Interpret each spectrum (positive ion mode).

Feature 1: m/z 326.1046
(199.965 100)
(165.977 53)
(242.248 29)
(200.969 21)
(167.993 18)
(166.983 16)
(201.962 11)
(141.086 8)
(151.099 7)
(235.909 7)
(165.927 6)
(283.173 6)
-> Tentative formulas, best first: C15H20NO5S+ (42% of fragment height). Eluted at 8.1 min.

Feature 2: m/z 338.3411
(256.263 100) <C16H34NO+>
(338.338 24) <precursor>
(257.268 21)
(336.325 9)
(224.126 8)
(102.090 4)
-> [M+H]+ of C22H43NO; a weak lead is N-cyclohexylhexadecanamide, CCCCCCCCCCCCCCCC(=O)NC1CCCCC1 or something close to it. This scan alone may not settle the call. Eluted at 8.3 min.
Chance of each structure for C22H43NO [M+H]+: N-cyclohexylhexadecanamide, CCCCCCCCCCCCCCCC(=O)NC1CCCCC1, p=67% | something else, p=33%

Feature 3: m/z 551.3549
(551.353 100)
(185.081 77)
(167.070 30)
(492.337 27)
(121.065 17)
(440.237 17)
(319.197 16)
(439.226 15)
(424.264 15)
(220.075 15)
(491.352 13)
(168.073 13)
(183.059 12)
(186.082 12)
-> Best ion formula, uncertain: C29H52NaO8+. This scan alone may not settle the call. Eluted at 8.2 min.

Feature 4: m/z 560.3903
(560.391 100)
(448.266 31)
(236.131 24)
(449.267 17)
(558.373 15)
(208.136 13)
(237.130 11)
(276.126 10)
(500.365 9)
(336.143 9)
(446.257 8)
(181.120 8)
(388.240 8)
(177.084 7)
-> Best ion formula, uncertain: C31H55NNaO6+. This scan alone may not settle the call. Eluted at 8.3 min.

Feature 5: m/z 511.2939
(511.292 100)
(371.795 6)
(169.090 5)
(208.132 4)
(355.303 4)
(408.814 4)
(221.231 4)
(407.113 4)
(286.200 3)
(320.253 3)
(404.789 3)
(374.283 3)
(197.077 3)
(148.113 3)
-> The ion is C29H45NaO4P+. Another ion of the same compound would help confirm this. Eluted at 8.6 min.

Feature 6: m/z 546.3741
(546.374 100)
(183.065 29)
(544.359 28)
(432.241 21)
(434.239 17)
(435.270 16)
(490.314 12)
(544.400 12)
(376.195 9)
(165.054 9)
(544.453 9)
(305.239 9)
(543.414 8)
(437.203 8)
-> Losses from the precursor: C4H8 to 490.314. Eluted at 8.2 min.

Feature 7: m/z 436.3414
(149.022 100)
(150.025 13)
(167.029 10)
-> Best ion formula, uncertain: C26H46NO4+. This scan alone may not settle the call. Much of the strong signal is not assigned to this ion. Eluted at 8.5 min.

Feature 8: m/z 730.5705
(589.554 100) <C39H73O3+>
(184.070 76)
(590.556 48)
(728.484 29)
(575.500 23) <C37H67O4+>
(141.164 23) <C10H21+>
(185.080 18) <C9H13O4+>
(337.101 16)
(263.235 13)
(589.504 12)
(591.566 12)
(563.437 12)
(727.509 11)
(371.257 11)
-> Best ion formula, uncertain: C41H81NO7P+. Eluted at 8.6 min.

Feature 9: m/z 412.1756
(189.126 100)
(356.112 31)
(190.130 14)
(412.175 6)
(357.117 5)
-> Reads as metal adduct ion. Eluted at 8.2 min.

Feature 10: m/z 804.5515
(621.488 100)
(146.979 63)
(804.558 60) <precursor>
(745.475 38) <C43H70O8P+>
(599.490 24)
(746.478 24) <C42H69NO8P+>
(622.471 22)
(717.445 22) <C41H66O8P+>
(623.489 15)
(615.466 11)
(718.448 11) <C40H65NO8P+>
(184.075 11) <C12H10NO+>
(589.546 11)
(746.389 10)
-> Probably PC 38:7, C46H78NO8P, as [M+H]+. Eluted at 8.4 min.

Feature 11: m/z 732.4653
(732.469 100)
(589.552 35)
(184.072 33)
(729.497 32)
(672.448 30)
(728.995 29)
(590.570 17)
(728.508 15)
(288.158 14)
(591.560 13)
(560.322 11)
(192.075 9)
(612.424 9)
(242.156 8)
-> Losses from the precursor: C2H4O2 to 672.448. Eluted at 8.4 min.

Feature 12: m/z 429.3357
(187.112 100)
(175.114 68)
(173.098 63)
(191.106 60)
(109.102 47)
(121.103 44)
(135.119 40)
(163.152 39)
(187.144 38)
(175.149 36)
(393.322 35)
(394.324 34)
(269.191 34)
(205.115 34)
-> The ion is C28H45O3+. Much of the strong signal is not assigned to this ion. Eluted at 8.2 min.

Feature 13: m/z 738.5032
(601.523 100)
(164.007 94) <C2H8NNaO4P+>
(599.505 80)
(306.282 40) <C20H36NO+>
(597.484 39) <C37H66NaO4+>
(736.539 35)
(263.242 34)
(337.272 32)
(120.970 28)
(695.476 21)
(575.528 21)
(159.141 18)
(569.350 18)
(735.452 17)
-> Best ion formula, uncertain: C39H74NNaO8P+. Eluted at 8.6 min.

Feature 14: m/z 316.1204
(316.121 100) <precursor>
(260.060 84) <C13H11ClN3O+ (piece *c1cc(C)cc(-n2nc3ccc(Cl)cc3n2)c1O)>
(107.047 25) <C5H5N3+•>
(197.082 24) <C13H11NO+•>
(261.060 19)
(154.020 17)
(262.051 16)
(135.082 15) <C9H11O+>
(300.085 9)
(123.079 9) <C6H9N3+•>
(198.090 8) <C13H12NO+>
(126.006 6)
(135.119 6)
(196.079 6)
-> Likely Bumetrizole, Cc1cc(-n2nc3ccc(Cl)cc3n2)c(O)c(C(C)(C)C)c1 (C17H18ClN3O, [M+H]+). Likely class: Azoles. Eluted at 8.2 min.
Chance of each structure for C17H18ClN3O [M+H]+: Bumetrizole, Cc1cc(-n2nc3ccc(Cl)cc3n2)c(O)c(C(C)(C)C)c1, p=85% | something else, p=15%

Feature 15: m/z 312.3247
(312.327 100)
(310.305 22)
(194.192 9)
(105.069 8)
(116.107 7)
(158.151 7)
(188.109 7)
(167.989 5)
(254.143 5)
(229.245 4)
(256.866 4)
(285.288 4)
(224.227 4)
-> Best ion formula, uncertain: C20H42NO+. This scan alone may not settle the call. Eluted at 8.2 min.

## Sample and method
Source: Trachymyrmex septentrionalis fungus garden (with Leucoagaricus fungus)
Acquired on: maXis
Study design: Fungus gardens of the ant Trachymyrmex septentrionalis were collected from colonies at several sites and extracted with dichloromethane-methanol. The study is a survey of fungus garden chemistry by LC-MS/MS, with solvent blanks and standard mixes as controls.
Sample: extract: dichloromethane-methanol 2:1; latitude and longitude as deposited: 33.08 N, 81.77 W; setting: Georgia (colony collection site); method: UPLC C18 reversed phase, maXis Q-TOF, ESI positive; material: fungus garden; health: healthy
Dataset: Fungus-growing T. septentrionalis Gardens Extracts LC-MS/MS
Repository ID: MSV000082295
